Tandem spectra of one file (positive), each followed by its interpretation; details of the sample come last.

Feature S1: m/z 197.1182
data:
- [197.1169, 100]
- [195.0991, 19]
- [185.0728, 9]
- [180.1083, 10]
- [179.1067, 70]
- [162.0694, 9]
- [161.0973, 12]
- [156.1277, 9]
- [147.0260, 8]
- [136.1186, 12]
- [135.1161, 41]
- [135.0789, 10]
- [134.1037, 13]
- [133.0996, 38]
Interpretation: [M+H]+ of C11H16O3; best candidate, uncertain: Loliolide, CC1(C)CC(O)CC2(C)OC(=O)C=C12. RT 2.7 min.

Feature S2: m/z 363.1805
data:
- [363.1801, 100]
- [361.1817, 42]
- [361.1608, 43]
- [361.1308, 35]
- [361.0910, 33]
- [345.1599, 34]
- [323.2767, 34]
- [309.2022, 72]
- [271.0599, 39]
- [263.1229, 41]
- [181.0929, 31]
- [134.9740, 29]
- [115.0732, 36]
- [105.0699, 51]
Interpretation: Ion formula probably C20H27O6+. Much of the strong signal is not assigned to this ion. RT 2.7 min.

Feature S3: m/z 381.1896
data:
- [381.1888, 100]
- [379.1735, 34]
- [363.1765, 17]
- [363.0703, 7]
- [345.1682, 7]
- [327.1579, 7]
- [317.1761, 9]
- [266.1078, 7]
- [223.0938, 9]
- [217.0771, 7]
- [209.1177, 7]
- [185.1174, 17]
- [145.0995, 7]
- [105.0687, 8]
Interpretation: Ion formula probably C20H29O7+. RT 2.8 min.

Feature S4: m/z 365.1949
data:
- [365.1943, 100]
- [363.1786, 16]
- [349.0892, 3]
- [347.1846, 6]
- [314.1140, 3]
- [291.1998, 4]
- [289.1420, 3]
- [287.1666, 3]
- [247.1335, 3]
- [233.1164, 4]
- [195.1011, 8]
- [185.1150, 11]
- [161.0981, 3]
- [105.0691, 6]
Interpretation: Ion formula probably C20H29O6+. RT 2.8 min.

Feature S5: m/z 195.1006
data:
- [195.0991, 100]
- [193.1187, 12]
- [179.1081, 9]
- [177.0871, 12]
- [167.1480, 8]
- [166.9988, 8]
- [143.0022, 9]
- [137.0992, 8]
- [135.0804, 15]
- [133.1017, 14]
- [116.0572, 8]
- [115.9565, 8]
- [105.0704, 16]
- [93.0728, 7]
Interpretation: Ion formula probably C11H15O3+. RT 2.9 min.

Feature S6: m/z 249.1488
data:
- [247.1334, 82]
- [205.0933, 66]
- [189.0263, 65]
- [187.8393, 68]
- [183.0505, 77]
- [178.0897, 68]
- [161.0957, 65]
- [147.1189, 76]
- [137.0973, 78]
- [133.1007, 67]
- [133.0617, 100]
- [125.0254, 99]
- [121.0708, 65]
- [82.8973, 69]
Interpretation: Ion formula probably C15H21O3+. RT 2.9 min.

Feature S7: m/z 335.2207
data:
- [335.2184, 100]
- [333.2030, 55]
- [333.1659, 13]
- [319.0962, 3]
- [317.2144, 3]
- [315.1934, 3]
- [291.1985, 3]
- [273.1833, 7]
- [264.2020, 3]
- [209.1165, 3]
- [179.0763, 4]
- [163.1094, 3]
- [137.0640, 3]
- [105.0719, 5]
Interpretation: Ion formula probably C20H31O4+. RT 3.5 min.

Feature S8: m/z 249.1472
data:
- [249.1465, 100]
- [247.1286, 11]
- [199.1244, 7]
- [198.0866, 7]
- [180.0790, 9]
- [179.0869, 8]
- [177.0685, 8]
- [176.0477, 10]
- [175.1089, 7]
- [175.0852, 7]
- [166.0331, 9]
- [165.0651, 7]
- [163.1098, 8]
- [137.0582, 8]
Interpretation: Ion formula probably C15H21O3+. This scan alone may not settle the call. RT 3.8 min.

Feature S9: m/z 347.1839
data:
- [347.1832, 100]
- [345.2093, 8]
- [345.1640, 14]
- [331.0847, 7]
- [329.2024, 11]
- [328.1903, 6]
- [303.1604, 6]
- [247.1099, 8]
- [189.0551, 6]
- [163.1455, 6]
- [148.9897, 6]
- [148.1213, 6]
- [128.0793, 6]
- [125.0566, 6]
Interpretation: Ion formula probably C18H28NaO5+. This spectrum alone may not be enough to confirm it. RT 4.1 min.

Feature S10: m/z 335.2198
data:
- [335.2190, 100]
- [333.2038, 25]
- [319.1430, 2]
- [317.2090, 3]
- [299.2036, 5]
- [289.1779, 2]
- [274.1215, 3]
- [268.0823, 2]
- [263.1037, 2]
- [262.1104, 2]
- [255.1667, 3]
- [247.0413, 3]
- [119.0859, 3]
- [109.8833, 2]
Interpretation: Ion formula probably C20H31O4+. This scan alone may not settle the call. RT 4.5 min.

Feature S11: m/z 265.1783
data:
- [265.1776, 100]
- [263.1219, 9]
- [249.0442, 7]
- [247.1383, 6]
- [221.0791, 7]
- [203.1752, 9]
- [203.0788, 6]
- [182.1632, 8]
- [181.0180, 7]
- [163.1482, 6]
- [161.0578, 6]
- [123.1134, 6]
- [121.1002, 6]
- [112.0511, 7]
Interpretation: Composition C14H26NaO3+; not identified further. This ion alone may not settle the call. RT 4.6 min.

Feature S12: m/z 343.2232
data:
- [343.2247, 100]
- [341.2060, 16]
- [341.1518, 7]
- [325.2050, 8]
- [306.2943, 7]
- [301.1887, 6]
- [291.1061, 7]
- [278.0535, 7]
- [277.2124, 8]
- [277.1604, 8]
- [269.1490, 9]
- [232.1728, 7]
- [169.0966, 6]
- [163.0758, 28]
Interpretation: Ion formula probably C20H32NaO3+. This scan alone may not settle the call. RT 5.9 min.

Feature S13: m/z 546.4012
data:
- [546.3973, 73, "precursor"]
- [530.3769, 27]
- [529.3715, 100, "C29H53O8+ loss of NH3"]
- [404.2370, 6]
- [403.2313, 25, "C20H35O8+"]
- [335.2519, 9]
- [291.2312, 17, "C19H31O2+"]
- [265.1584, 7, "C19H21O+"]
- [247.2033, 10, "C17H27O+"]
- [221.1390, 7]
- [209.1192, 5]
- [177.1106, 17]
- [165.0909, 6, "C10H13O2+"]
- [134.0860, 8]
Interpretation: Tentatively CCCCCCCCCc1ccc(OCCOCCOCCOCCOCCOCCOCCO)cc1 or a related isomer (C29H52O8, [M+NH4]+). This scan alone may not settle the call. (p = 0.50). RT 6.4 min.
Ranked candidates for C29H52O8 [M+NH4]+: CCCCCCC(C)(C)c1ccc(OCCOCCOCCOCCOCCOCCOCCO)cc1: 0.15; CCCCCCCCCc1ccc(OCCOCCOCCOCCOCCOCCOCCO)cc1: 0.09; none of these: 0.76

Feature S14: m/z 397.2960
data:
- [397.2986, 24, "precursor"]
- [371.2536, 8]
- [319.2259, 23, "C20H31O3+ loss of C3H10O2"]
- [315.1586, 8]
- [295.2081, 8, "C21H27O+"]
- [272.1564, 26]
- [271.1541, 100, "C14H23O5+"]
- [267.1604, 9, "C15H23O4+"]
- [207.1039, 11]
- [177.1115, 8]
- [165.0885, 13]
- [133.0855, 22]
- [121.0622, 10]
- [107.0847, 10, "C8H11+"]
Interpretation: Likely formula C23H40O5 ([M+H]+, ion C23H41O5+). This scan alone may not settle the call. (p = 0.86). RT 6.4 min.
Ranked candidates for C23H40O5 [M+H]+: CCCCCCC(C)(C)c1ccc(OCCOCCOCCOCCO)cc1: 0.31; CCCC(C)(CC(C)C)c1ccc(OCCOCCOCCOCCO)cc1: 0.04; CCC(C)CCC(CC)c1ccc(OCCOCCOCCOCCO)cc1: 0.03; none of these: 0.62

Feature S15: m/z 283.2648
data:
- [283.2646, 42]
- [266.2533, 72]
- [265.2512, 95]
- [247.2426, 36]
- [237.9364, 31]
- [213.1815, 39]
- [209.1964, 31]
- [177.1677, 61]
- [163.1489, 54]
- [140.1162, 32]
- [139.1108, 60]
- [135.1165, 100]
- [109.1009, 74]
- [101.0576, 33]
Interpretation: Composition C18H35O2+; not identified further. Much of the strong signal is not assigned to this ion. RT 6.6 min.

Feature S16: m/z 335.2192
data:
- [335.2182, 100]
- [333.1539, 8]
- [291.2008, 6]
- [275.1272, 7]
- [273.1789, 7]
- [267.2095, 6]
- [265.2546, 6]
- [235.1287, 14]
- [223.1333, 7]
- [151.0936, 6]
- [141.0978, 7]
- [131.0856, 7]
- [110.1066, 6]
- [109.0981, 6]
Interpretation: Ion formula probably C18H32NaO4+. This ion alone may not settle the call. RT 6.8 min.

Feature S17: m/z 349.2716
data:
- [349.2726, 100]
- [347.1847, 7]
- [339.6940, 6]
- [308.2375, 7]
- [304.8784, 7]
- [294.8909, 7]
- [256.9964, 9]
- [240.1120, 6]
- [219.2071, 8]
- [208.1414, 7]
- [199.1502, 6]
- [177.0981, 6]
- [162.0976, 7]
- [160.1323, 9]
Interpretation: Ion formula probably C22H37O3+. This scan alone may not settle the call. RT 8.1 min.

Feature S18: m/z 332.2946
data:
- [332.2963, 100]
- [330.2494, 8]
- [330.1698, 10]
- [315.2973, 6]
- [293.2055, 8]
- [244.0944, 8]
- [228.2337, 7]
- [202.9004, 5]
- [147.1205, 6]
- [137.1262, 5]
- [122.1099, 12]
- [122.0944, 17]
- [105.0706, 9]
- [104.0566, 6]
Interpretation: Ion formula probably C22H38NO+. This scan alone may not settle the call. RT 8.5 min.

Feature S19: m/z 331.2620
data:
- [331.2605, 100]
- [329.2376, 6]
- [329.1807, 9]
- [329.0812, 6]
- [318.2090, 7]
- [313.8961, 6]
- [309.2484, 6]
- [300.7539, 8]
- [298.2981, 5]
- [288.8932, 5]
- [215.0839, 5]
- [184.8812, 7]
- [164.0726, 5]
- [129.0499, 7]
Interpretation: Composition C22H35O2+; not identified further. This scan alone may not settle the call. RT 9.3 min.

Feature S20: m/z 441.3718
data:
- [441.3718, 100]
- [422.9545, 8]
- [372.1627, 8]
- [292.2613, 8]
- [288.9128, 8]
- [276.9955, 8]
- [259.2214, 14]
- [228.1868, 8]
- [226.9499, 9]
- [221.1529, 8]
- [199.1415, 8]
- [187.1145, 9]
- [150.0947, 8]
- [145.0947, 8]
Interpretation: Ion formula probably C30H49O2+. This scan alone may not settle the call. RT 9.5 min.

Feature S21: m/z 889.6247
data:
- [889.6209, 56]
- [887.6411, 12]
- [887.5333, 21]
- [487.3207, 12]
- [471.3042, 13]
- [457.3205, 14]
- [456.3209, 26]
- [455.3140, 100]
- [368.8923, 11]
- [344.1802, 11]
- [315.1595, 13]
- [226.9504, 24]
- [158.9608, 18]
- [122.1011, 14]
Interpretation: Ion formula probably C46H90NaO14+. This ion alone may not settle the call. RT 11.1 min.

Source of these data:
Organism: Cyanobacteria
Mass spectrometer: maXis
Preparation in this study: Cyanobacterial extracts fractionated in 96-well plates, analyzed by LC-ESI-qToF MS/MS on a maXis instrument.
Sample: method: LC-ESI-qToF MS/MS, maXis
Project: Cyanobacteria
Repository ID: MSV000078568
